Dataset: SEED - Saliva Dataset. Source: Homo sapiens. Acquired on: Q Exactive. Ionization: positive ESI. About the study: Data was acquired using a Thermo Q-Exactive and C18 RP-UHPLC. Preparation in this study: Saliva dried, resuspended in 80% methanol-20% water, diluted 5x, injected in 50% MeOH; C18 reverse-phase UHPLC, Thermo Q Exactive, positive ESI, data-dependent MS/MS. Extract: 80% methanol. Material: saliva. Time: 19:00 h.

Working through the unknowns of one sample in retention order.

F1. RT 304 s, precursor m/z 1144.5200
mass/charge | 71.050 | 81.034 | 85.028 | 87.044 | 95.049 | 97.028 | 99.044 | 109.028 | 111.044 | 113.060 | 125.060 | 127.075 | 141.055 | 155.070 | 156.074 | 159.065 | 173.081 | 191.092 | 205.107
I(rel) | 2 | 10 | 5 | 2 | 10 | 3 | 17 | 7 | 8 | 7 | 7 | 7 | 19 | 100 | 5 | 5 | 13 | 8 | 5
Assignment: Small ions: 173.081 C8H13O4+, 159.065 C7H11O4+, 155.070 C8H11O3+, 141.055 C7H9O3+, 127.075 C7H11O2+, 125.060 C7H9O2+, 113.060 C6H9O2+, 111.044 C6H7O2+, 109.028 C6H5O2+, 99.044 C5H7O2+, 95.049 C6H7O+, 85.028 C4H5O2+, 81.034 C5H5O+. Formula: undetermined. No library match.

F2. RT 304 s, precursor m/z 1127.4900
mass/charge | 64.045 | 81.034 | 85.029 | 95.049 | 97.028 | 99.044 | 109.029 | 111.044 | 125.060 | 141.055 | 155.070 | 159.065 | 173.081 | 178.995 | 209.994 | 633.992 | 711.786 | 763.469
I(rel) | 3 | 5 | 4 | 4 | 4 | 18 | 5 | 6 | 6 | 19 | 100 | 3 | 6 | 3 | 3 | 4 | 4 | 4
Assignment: [M+H]+ of C54H78O25; a weak lead is Demethyl chromomycin A4, COC(C(=O)C(O)C(C)O)C1Cc2cc3cc(OC4CC(OC5CC(O)C(OC)C(C)O5)C(OC(C)=O)C(C)O4)c(C)c(O)c3c(O)c2C(=O)C1OC1CC(OC2CC(OC3CC(C)(O)C(O)C(C)O3)C(O)C(C)O2)C(O)CO1 or something close to it.
Peak assignments: m/z 173.081 C8H13O4+ | m/z 155.070 C8H11O3+ | m/z 141.055 C7H9O3+ | m/z 125.060 C7H9O2+ | m/z 111.044 C6H7O2+ | m/z 109.029 C6H5O2+ | m/z 99.044 C5H7O2+ | m/z 85.029 C4H5O2+ | m/z 81.034 C5H5O+

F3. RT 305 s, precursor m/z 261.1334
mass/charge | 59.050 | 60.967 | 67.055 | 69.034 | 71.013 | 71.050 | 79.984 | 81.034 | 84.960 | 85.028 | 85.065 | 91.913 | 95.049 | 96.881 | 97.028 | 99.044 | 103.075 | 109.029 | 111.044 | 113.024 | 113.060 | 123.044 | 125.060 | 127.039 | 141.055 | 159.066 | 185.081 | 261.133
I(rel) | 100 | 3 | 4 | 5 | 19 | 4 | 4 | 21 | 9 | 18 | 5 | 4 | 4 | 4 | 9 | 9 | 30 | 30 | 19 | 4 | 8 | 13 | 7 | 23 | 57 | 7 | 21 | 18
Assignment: Best ion formula, uncertain: C12H21O6+.
Peak assignments: m/z 261.133 precursor | m/z 185.081 C9H13O4+ | m/z 159.066 C7H11O4+ | m/z 141.055 C7H9O3+ | m/z 127.039 C6H7O3+ | m/z 125.060 C7H9O2+ | m/z 123.044 C7H7O2+ | m/z 113.060 C6H9O2+ | m/z 113.024 C5H5O3+ | m/z 111.044 C6H7O2+ | m/z 109.029 C6H5O2+ | m/z 103.075 C5H11O2+ | m/z 99.044 C5H7O2+ | m/z 97.028 C5H5O2+ | m/z 95.049 C6H7O+ | m/z 85.065 C5H9O+ | m/z 85.028 C4H5O2+ | m/z 81.034 C5H5O+ | m/z 71.013 C3H3O2+ | m/z 69.034 C4H5O+ | m/z 67.055 C5H7+ | m/z 59.050 C3H7O+

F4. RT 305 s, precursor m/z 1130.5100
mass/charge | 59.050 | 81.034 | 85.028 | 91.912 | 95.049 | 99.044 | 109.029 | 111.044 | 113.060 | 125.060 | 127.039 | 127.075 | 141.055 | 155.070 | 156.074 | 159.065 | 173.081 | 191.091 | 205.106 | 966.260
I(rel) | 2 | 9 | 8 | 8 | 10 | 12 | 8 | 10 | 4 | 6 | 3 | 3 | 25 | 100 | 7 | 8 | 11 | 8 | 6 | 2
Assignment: Best ion formula, uncertain: C46H84NO30+. This ion alone may not settle the call.
Peak assignments: m/z 205.106 C9H17O5+ | m/z 191.091 C8H15O5+ | m/z 173.081 C8H13O4+ | m/z 159.065 C7H11O4+ | m/z 155.070 C8H11O3+ | m/z 141.055 C7H9O3+ | m/z 125.060 C7H9O2+ | m/z 111.044 C6H7O2+ | m/z 109.029 C6H5O2+ | m/z 99.044 C5H7O2+ | m/z 95.049 C6H7O+ | m/z 85.028 C4H5O2+ | m/z 81.034 C5H5O+

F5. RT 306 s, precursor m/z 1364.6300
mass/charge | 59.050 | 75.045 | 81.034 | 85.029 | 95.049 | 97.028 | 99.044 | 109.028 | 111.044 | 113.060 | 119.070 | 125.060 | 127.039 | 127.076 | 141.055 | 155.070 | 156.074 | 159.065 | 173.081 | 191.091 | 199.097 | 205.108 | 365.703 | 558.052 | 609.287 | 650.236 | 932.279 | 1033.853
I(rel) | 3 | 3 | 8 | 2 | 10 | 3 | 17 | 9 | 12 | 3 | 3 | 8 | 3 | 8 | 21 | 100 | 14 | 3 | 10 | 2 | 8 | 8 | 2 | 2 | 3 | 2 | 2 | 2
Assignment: Small ions: 173.081 C8H13O4+, 155.070 C8H11O3+, 141.055 C7H9O3+, 127.076 C7H11O2+, 125.060 C7H9O2+, 111.044 C6H7O2+, 109.028 C6H5O2+, 99.044 C5H7O2+, 95.049 C6H7O+, 81.034 C5H5O+. Formula: undetermined. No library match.

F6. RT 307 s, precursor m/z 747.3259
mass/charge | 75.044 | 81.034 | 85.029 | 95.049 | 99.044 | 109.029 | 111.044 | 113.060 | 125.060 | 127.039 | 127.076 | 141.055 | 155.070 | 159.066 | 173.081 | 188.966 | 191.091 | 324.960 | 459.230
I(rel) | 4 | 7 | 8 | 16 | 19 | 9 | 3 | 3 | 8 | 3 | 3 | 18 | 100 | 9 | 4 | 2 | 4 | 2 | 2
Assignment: Small ions: 155.070 C8H11O3+, 141.055 C7H9O3+, 125.060 C7H9O2+, 109.029 C6H5O2+, 99.044 C5H7O2+, 95.049 C6H7O+, 85.029 C4H5O2+, 81.034 C5H5O+. Formula: undetermined. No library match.

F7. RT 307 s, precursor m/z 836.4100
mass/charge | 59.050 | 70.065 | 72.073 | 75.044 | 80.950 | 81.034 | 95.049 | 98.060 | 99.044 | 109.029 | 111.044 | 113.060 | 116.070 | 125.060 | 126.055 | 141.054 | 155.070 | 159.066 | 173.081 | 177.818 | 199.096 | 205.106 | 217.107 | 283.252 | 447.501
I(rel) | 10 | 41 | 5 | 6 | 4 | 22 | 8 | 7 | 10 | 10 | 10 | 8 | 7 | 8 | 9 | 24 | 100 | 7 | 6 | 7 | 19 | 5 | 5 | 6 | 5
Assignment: Small ions: 155.070 C8H11O3+, 141.054 C7H9O3+, 126.055 C6H8NO2+, 125.060 C7H9O2+, 116.070 C5H10NO2+, 113.060 C6H9O2+, 111.044 C6H7O2+, 109.029 C6H5O2+, 99.044 C5H7O2+, 98.060 C5H8NO+, 95.049 C6H7O+, 81.034 C5H5O+, 75.044 C3H7O2+, 70.065 C4H8N+, 59.050 C3H7O+. Possible markers: 70.065 (proline immonium). Formula: undetermined. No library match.

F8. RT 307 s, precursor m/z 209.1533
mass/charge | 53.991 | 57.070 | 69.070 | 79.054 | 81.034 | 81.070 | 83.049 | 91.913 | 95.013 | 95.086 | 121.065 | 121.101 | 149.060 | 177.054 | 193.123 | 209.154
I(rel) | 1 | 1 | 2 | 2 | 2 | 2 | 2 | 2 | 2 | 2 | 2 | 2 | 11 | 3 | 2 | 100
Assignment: Ion C13H21O2+, likely [M+H]+ of C13H20O2; structure open.
Possible structures for C13H20O2 [M+H]+ (probability): CC(=O)C=CC12OC1(C)CCCC2(C)C (0.32) | 1-(2,3-dihydrofuran-5-yl)-4-propan-2-ylcyclohex-2-en-1-ol, CC(C)C1C=CC(O)(C2=CCCO2)CC1 (0.09) | 1-(2,3-dihydrofuran-5-yl)-4-propylcyclohex-2-en-1-ol, CCCC1C=CC(O)(C2=CCCO2)CC1 (0.07) | not listed (0.52)
Peak assignments: m/z 209.154 precursor | m/z 193.123 C12H17O2+ | m/z 121.101 C9H13+ | m/z 121.065 C8H9O+ | m/z 95.086 C7H11+ | m/z 95.013 C5H3O2+ | m/z 83.049 C5H7O+ | m/z 81.070 C6H9+ | m/z 81.034 C5H5O+ | m/z 79.054 C6H7+ | m/z 69.070 C5H9+ | m/z 57.070 C4H9+

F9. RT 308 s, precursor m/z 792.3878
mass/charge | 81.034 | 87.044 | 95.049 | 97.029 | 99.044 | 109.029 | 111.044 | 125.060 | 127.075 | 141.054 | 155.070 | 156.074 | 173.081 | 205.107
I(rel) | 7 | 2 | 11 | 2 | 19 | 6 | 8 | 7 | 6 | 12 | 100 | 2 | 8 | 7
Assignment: Small ions: 173.081 C8H13O4+, 155.070 C8H11O3+, 141.054 C7H9O3+, 127.075 C7H11O2+, 125.060 C7H9O2+, 111.044 C6H7O2+, 109.029 C6H5O2+, 99.044 C5H7O2+, 95.049 C6H7O+, 81.034 C5H5O+. Formula: undetermined. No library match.

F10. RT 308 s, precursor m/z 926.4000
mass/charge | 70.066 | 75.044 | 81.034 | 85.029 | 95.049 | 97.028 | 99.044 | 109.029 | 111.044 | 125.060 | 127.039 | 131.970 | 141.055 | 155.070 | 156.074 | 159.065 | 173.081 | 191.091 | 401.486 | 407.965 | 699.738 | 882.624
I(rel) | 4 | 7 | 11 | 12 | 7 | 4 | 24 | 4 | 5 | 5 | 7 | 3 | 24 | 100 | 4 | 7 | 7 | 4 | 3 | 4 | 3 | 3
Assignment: Small ions: 173.081 C8H13O4+, 159.065 C7H11O4+, 155.070 C8H11O3+, 141.055 C7H9O3+, 127.039 C6H7O3+, 125.060 C7H9O2+, 99.044 C5H7O2+, 95.049 C6H7O+, 85.029 C4H5O2+, 81.034 C5H5O+, 75.044 C3H7O2+. Formula: undetermined. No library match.

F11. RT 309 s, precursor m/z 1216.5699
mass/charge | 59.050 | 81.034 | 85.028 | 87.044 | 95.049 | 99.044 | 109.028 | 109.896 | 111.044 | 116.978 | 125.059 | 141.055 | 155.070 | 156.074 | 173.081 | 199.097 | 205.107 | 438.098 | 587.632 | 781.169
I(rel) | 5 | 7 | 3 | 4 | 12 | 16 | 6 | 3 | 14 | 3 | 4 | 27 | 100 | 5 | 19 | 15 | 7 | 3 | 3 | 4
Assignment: Small ions: 173.081 C8H13O4+, 155.070 C8H11O3+, 141.055 C7H9O3+, 111.044 C6H7O2+, 99.044 C5H7O2+, 95.049 C6H7O+, 81.034 C5H5O+. Formula: undetermined. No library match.

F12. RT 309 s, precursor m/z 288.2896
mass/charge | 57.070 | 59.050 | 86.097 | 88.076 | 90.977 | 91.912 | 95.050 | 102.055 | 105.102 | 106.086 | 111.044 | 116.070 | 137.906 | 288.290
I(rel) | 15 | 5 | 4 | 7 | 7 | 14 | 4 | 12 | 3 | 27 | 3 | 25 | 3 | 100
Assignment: Composition C17H38NO2+; not identified further.

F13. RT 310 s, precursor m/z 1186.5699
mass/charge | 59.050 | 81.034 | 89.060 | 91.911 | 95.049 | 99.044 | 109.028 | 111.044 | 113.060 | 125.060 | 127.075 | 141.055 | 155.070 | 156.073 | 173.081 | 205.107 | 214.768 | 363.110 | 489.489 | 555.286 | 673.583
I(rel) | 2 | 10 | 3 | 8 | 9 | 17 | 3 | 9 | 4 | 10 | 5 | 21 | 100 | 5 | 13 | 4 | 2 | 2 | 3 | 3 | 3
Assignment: Best ion formula, uncertain: C50H92NO30+. This ion alone may not settle the call.
Peak assignments: m/z 173.081 C8H13O4+ | m/z 155.070 C8H11O3+ | m/z 141.055 C7H9O3+ | m/z 127.075 C7H11O2+ | m/z 125.060 C7H9O2+ | m/z 113.060 C6H9O2+ | m/z 111.044 C6H7O2+ | m/z 99.044 C5H7O2+ | m/z 95.049 C6H7O+ | m/z 81.034 C5H5O+

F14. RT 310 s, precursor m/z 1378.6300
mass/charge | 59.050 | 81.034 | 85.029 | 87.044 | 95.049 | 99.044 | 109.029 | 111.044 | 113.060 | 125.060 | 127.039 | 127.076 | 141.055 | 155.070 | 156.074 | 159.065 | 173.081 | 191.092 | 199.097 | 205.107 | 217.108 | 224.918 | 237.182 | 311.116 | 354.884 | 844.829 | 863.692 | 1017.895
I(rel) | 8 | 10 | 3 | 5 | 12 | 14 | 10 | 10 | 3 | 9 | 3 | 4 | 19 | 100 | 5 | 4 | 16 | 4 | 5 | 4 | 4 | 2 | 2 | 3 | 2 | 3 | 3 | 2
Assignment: Small ions: 173.081 C8H13O4+, 155.070 C8H11O3+, 141.055 C7H9O3+, 125.060 C7H9O2+, 111.044 C6H7O2+, 109.029 C6H5O2+, 99.044 C5H7O2+, 95.049 C6H7O+, 81.034 C5H5O+, 59.050 C3H7O+. Formula: undetermined. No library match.

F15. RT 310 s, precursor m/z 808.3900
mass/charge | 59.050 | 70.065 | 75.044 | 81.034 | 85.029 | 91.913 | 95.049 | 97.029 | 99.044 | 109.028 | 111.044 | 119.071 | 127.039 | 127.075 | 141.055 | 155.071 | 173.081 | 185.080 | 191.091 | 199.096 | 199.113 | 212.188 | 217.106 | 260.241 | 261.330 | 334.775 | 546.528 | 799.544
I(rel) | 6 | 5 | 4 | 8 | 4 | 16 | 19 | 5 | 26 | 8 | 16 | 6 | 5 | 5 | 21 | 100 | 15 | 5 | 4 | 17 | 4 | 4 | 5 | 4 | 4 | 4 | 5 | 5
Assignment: Small ions: 155.071 C8H11O3+, 141.055 C7H9O3+, 119.071 C5H11O3+, 111.044 C6H7O2+, 109.028 C6H5O2+, 99.044 C5H7O2+, 95.049 C6H7O+, 81.034 C5H5O+, 59.050 C3H7O+. Formula: undetermined. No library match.

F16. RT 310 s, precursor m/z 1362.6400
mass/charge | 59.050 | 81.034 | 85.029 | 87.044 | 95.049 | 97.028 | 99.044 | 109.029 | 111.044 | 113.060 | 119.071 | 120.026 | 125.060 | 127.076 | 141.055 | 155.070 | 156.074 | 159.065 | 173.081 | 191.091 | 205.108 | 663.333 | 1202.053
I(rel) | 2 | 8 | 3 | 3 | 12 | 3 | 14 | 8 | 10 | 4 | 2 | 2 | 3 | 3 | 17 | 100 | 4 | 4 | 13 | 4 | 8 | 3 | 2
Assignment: Small ions: 173.081 C8H13O4+, 155.070 C8H11O3+, 141.055 C7H9O3+, 111.044 C6H7O2+, 109.029 C6H5O2+, 99.044 C5H7O2+, 95.049 C6H7O+, 81.034 C5H5O+. Formula: undetermined. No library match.

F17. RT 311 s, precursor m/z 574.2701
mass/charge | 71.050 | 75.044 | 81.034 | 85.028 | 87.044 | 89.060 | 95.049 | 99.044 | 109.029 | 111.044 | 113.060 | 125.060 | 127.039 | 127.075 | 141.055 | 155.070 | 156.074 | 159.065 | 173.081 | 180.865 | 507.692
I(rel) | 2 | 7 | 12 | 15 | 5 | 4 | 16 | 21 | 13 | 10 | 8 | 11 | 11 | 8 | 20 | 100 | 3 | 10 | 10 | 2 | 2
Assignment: Ion C23H44NO15+, likely [M+NH4]+ of C23H40O15; structure open.
Peak assignments: m/z 173.081 C8H13O4+ | m/z 159.065 C7H11O4+ | m/z 155.070 C8H11O3+ | m/z 141.055 C7H9O3+ | m/z 127.075 C7H11O2+ | m/z 127.039 C6H7O3+ | m/z 125.060 C7H9O2+ | m/z 113.060 C6H9O2+ | m/z 111.044 C6H7O2+ | m/z 109.029 C6H5O2+ | m/z 99.044 C5H7O2+ | m/z 95.049 C6H7O+ | m/z 87.044 C4H7O2+ | m/z 85.028 C4H5O2+ | m/z 81.034 C5H5O+ | m/z 75.044 C3H7O2+

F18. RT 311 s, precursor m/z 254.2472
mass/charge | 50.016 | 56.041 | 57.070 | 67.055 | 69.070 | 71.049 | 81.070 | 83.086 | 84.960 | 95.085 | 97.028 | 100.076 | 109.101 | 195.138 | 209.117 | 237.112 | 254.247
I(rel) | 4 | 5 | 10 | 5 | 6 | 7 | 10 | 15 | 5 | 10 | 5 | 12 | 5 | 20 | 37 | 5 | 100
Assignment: Best ion formula, uncertain: C16H32NO+. A better scan would help confirm this.
Peak assignments: m/z 254.247 precursor | m/z 109.101 C8H13+ | m/z 100.076 C5H10NO+ | m/z 95.085 C7H11+ | m/z 83.086 C6H11+ | m/z 81.070 C6H9+ | m/z 71.049 C4H7O+ | m/z 69.070 C5H9+ | m/z 67.055 C5H7+ | m/z 57.070 C4H9+

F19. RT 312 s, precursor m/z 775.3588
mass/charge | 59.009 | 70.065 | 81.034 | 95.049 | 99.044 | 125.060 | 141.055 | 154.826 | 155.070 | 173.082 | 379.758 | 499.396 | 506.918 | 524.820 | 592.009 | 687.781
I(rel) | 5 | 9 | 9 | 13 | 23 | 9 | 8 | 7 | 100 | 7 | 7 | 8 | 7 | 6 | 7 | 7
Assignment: Small ions: 155.070 C8H11O3+, 141.055 C7H9O3+, 125.060 C7H9O2+, 99.044 C5H7O2+, 95.049 C6H7O+, 81.034 C5H5O+, 70.065 C4H8N+. Formula: undetermined. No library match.
